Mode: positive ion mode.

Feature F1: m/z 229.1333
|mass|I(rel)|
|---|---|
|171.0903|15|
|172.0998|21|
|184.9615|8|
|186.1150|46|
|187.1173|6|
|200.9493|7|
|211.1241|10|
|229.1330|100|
Candidate ion formulas, none certain: C14H17N2O+ (score 0.87, explains 70%). Top candidate: [M+H]+ of C14H16N2O. Observed at 4.6 min.

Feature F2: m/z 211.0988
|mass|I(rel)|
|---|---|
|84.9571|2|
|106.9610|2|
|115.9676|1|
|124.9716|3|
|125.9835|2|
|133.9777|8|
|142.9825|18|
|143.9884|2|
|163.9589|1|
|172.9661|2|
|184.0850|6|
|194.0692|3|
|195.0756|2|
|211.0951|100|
Mass differences fit NH3 to 194.0692, HCN to 184.0850. Ion formula probably C12H11N4+. This spectrum alone may not be enough to confirm it. Observed at 2.6 min.

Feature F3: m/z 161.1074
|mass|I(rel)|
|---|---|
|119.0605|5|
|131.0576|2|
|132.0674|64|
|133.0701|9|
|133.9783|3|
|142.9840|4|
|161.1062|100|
C10H13N2+; most likely C10H12N2 as [M+H]+. No structure assigned. Confidence 0.89. Observed at 2.0 min.
Candidates for C10H12N2 [M+H]+, with the chance of each: 2-propyl-1H-benzimidazole, CCCc1nc2ccccc2[nH]1, p=0.24 | other, p=0.76

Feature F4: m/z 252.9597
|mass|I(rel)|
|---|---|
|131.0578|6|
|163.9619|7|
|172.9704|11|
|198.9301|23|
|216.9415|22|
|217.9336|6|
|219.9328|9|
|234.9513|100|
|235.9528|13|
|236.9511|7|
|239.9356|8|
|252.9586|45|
Reads as inorganic or metal-containing ion. Confidence 0.80. Observed at 1.6 min.

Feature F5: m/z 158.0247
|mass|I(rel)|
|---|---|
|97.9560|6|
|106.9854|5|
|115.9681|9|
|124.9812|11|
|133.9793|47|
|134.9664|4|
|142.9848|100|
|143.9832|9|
Reads as inorganic or metal-containing ion. Confidence 0.80. Observed at 4.9 min.

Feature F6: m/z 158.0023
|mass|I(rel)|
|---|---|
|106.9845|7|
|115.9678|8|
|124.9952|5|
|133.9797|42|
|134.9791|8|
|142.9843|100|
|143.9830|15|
Reads as inorganic or metal-containing ion. Confidence 0.80. Observed at 6.6 min.
